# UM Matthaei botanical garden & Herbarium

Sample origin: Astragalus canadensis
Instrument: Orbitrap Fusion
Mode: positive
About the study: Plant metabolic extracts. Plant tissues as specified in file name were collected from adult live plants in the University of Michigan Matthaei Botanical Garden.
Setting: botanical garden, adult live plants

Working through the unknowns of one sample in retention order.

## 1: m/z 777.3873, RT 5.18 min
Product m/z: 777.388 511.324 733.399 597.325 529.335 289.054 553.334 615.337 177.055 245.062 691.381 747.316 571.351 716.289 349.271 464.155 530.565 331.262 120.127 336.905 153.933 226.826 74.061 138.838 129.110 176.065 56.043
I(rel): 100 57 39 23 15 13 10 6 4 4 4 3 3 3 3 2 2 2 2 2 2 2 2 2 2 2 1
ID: Neutral losses: CO2 to 733.399, C6H10O5 to 615.337, C6H12O6 to 597.325.

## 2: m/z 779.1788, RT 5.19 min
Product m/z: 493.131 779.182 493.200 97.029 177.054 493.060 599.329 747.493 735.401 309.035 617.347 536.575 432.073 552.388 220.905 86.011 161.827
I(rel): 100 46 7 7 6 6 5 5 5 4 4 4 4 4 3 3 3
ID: Best ion formula, uncertain: C36H36NaO18+. Confidence 0.85.
Fragment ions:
  779.182 precursor
  493.060 C19H18NaO14+
  177.054 C10H9O3+
  97.029 C5H5O2+
Candidates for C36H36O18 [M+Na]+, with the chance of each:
  0.05 O=C(C=Cc1ccc(O)cc1)OCC1OC(Oc2cc3c(O)cc(=O)cc-3oc2-c2ccc(O)c(O)c2)C(OC2OC(CO)C(O)C(O)C2O)C(O)C1O
  0.05 O=C(C=Cc1ccc(O)cc1)OCC1OC(Oc2c(-c3ccc(O)cc3)oc3cc(O)cc(O)c3c2=O)C(O)C(O)C1OC1OC(CO)C(O)C(O)C1O
  0.03 O=C(C=Cc1ccc(O)cc1)OCC1OC(OC2C(O)C(CO)OC(Oc3c(-c4ccc(O)cc4)oc4cc(O)cc(O)c4c3=O)C2O)C(O)C(O)C1O
  0.87 none of these

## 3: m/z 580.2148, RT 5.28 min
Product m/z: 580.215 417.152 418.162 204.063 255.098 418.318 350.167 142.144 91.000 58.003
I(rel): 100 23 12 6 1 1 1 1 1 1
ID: Neutral losses: C6H10O5 to 418.162. Candidate ion formulas, none certain: C27H38N3O7S2+ (77% of fragment height).

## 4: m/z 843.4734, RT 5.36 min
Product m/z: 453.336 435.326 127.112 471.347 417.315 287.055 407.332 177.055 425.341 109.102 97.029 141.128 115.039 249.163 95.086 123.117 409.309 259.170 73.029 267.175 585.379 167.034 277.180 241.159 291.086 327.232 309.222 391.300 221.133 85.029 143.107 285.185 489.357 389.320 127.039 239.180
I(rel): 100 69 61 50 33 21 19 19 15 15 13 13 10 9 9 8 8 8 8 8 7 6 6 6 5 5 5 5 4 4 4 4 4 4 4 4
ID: Ion C43H71O16+, likely [M+H]+ of C43H70O16; structure open. Confidence 0.72.
Fragment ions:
  585.379 C35H53O7+
  489.357 C30H49O5+
  471.347 C30H47O4+
  453.336 C30H45O3+
  435.326 C30H43O2+
  425.341 C29H45O2+
  417.315 C30H41O+
  409.309 C28H41O2+
  407.332 C29H43O+
  391.300 C28H39O+
  389.320 C29H41+
  327.232 C22H31O2+
  309.222 C22H29O+
  291.086 C15H15O6+
  287.055 C15H11O6+
  285.185 C19H25O2+
  277.180 C17H25O3+
  267.175 C19H23O+
  259.170 C17H23O2+
  241.159 C17H21O+
  221.133 C17H17+
  177.055 C10H9O3+
  167.034 C8H7O4+
  143.107 C8H15O2+
  141.128 C9H17O+
  127.112 C8H15O+
  115.039 C5H7O3+
  109.102 C8H13+
  97.029 C5H5O2+
  95.086 C7H11+
  85.029 C4H5O2+
  73.029 C3H5O2+

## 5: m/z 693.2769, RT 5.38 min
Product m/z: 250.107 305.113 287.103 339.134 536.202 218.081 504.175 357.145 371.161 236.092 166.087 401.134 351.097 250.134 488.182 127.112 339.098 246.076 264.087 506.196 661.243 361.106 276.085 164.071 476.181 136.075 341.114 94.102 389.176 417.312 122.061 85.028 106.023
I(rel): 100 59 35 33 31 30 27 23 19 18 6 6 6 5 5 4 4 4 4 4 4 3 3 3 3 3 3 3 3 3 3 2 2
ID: Best ion formula, uncertain: C35H41N4O11+. This scan alone may not settle the call. Confidence 0.52.
Fragment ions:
  536.202 C28H30N3O8+
  504.175 C24H28N2O10+•
  488.182 C27H26N3O6+
  401.134 C20H21N2O7+
  371.161 C20H23N2O5+
  357.145 C19H21N2O5+
  351.097 C19H15N2O5+
  339.134 C19H19N2O4+
  339.098 C18H15N2O5+
  305.113 C15H17N2O5+
  287.103 C15H15N2O4+
  264.087 C13H14NO5+
  250.134 C16H16N3+
  250.107 C13H16NO4+
  236.092 C12H14NO4+
  218.081 C12H12NO3+
  166.087 C9H12NO2+
  127.112 C8H15O+

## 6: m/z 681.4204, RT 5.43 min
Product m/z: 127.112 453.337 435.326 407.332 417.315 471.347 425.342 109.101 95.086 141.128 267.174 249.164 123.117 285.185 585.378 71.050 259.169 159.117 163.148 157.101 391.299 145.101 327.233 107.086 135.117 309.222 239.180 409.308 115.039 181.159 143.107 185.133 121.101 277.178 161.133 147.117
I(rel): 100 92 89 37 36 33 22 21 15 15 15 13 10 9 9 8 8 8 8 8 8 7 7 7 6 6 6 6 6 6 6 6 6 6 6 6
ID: Ion C37H61O11+, likely [M+H]+ of C37H60O11; structure open. Confidence 0.74.
Fragment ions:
  585.378 C35H53O7+ (loss of C2H8O4)
  471.347 C30H47O4+
  453.337 C30H45O3+
  425.342 C29H45O2+
  407.332 C29H43O+
  327.233 C22H31O2+
  309.222 C22H29O+
  285.185 C19H25O2+
  267.174 C19H23O+
  259.169 C17H23O2+
  249.164 C19H21+
  239.180 C18H23+
  185.133 C14H17+
  181.159 C12H21O+
  163.148 C12H19+
  161.133 C12H17+
  159.117 C12H15+
  157.101 C12H13+
  147.117 C11H15+
  145.101 C11H13+
  143.107 C8H15O2+
  141.128 C9H17O+
  135.117 C10H15+
  127.112 C8H15O+
  121.101 C9H13+
  115.039 C5H7O3+
  109.101 C8H13+
  107.086 C8H11+
  95.086 C7H11+
  71.050 C4H7O+

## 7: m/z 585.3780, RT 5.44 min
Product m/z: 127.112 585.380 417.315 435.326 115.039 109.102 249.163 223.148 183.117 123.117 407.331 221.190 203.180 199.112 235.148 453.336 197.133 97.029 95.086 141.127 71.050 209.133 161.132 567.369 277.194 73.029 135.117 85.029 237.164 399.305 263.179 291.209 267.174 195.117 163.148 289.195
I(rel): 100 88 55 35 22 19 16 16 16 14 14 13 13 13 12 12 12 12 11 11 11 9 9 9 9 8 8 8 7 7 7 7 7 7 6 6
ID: Best ion formula, uncertain: C35H53O7+. Confidence 0.89.
Fragment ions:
  585.380 precursor
  567.369 C35H51O6+ (loss of H2O)
  453.336 C30H45O3+
  435.326 C30H43O2+
  417.315 C30H41O+
  407.331 C29H43O+
  289.195 C22H25+
  267.174 C19H23O+
  263.179 C20H23+
  249.163 C19H21+
  237.164 C18H21+
  235.148 C18H19+
  223.148 C17H19+
  221.190 C15H25O+
  209.133 C16H17+
  203.180 C15H23+
  199.112 C14H15O+
  197.133 C15H17+
  195.117 C15H15+
  183.117 C14H15+
  163.148 C12H19+
  161.132 C12H17+
  141.127 C9H17O+
  135.117 C10H15+
  127.112 C8H15O+
  115.039 C5H7O3+
  109.102 C8H13+
  97.029 C5H5O2+
  95.086 C7H11+
  85.029 C4H5O2+
  73.029 C3H5O2+
  71.050 C4H7O+

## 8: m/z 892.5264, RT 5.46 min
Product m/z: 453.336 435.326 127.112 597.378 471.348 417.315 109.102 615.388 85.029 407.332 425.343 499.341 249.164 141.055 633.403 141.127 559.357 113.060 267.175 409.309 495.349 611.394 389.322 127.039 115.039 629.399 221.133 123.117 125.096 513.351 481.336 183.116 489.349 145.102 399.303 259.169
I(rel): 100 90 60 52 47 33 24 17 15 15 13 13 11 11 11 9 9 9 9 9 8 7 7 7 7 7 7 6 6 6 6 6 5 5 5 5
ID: Small ions: 145.102 C11H13+, 127.039 C6H7O3+, 115.039 C5H7O3+, 109.102 C8H13+, 85.029 C4H5O2+.
